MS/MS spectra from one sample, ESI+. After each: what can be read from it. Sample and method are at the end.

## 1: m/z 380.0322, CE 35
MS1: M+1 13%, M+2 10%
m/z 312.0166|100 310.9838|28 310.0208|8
Reads as inorganic or metal-containing ion. A better scan would help confirm this. Confidence 0.78. Elutes at 1884 s.

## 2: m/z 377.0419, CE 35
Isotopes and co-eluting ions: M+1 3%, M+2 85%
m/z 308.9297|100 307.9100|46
Reads as inorganic or metal-containing ion. A better scan would help confirm this. Confidence 0.78. Elutes at 1910 s.

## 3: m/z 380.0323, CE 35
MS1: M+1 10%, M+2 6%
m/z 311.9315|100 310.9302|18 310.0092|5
Reads as inorganic or metal-containing ion. A better scan would help confirm this. Confidence 0.78. Elutes at 1910 s.

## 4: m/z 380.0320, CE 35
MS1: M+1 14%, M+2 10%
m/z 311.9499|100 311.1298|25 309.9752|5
Reads as inorganic or metal-containing ion. A better scan would help confirm this. Confidence 0.78. Elutes at 1892 s.

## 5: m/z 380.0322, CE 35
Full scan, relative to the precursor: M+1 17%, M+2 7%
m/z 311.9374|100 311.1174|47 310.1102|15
Reads as inorganic or metal-containing ion. A better scan would help confirm this. Confidence 0.78. Elutes at 1901 s.

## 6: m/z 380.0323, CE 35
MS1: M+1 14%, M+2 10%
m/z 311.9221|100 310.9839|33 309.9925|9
Reads as inorganic or metal-containing ion. A better scan would help confirm this. Confidence 0.78. Elutes at 1885 s.

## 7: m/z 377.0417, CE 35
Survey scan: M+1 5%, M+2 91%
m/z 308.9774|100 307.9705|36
Reads as inorganic or metal-containing ion. A better scan would help confirm this. Confidence 0.78. Elutes at 1898 s.

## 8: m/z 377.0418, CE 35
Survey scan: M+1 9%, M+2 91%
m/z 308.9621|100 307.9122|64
Reads as inorganic or metal-containing ion. A better scan would help confirm this. Confidence 0.78. Elutes at 1899 s.

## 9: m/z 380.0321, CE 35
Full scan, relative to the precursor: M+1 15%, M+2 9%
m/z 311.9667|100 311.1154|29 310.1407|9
Reads as inorganic or metal-containing ion. A better scan would help confirm this. Confidence 0.78. Elutes at 1911 s.

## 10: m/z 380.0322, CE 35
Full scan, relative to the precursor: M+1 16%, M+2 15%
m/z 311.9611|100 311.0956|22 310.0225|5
Reads as inorganic or metal-containing ion. A better scan would help confirm this. Confidence 0.78. Elutes at 1899 s.

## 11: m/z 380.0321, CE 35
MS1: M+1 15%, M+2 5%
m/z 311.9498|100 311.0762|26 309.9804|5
Reads as inorganic or metal-containing ion. A better scan would help confirm this. Confidence 0.78. Elutes at 1895 s.

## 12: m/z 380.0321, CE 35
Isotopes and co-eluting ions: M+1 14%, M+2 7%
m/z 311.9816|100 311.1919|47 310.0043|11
Reads as inorganic or metal-containing ion. A better scan would help confirm this. Confidence 0.78. Elutes at 1902 s.

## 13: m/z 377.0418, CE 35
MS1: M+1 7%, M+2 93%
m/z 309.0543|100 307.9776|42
Reads as inorganic or metal-containing ion. A better scan would help confirm this. Confidence 0.78. Elutes at 1901 s.

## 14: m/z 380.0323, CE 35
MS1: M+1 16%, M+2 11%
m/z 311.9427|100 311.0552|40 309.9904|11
Reads as inorganic or metal-containing ion. Confidence 0.80. Elutes at 1882 s.

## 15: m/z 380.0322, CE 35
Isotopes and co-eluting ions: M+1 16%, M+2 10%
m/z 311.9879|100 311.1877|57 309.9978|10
Reads as inorganic or metal-containing ion. A better scan would help confirm this. Confidence 0.78. Elutes at 1887 s.

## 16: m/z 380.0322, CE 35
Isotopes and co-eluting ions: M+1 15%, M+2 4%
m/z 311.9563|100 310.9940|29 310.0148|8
Reads as inorganic or metal-containing ion. Confidence 0.80. Elutes at 1904 s.

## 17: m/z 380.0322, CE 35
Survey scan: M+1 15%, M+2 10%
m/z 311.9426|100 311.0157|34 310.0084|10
Reads as inorganic or metal-containing ion. A better scan would help confirm this. Confidence 0.78. Elutes at 1908 s.

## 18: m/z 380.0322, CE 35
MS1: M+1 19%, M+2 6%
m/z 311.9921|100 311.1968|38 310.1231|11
Reads as inorganic or metal-containing ion. A better scan would help confirm this. Confidence 0.78. Elutes at 1888 s.

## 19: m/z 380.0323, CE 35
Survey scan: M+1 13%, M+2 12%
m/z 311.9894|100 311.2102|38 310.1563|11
Reads as inorganic or metal-containing ion. A better scan would help confirm this. Confidence 0.78. Elutes at 1890 s.

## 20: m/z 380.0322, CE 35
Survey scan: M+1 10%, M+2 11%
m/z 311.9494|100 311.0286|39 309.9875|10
Reads as inorganic or metal-containing ion. A better scan would help confirm this. Confidence 0.78. Elutes at 1893 s.

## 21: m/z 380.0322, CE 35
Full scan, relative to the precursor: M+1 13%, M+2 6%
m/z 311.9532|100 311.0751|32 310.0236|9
Reads as inorganic or metal-containing ion. Confidence 0.80. Elutes at 1897 s.

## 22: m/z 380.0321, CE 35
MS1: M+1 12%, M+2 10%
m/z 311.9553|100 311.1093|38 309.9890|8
Reads as inorganic or metal-containing ion. A better scan would help confirm this. Confidence 0.78. Elutes at 1906 s.

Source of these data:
Species named by the depositors: Spinacia oleracea
Instrument: LTQ-FT (Thermo Fisher Scientific)
Sample: treatment: no film; organism: Spinacia oleracea; cultivar: Nihon
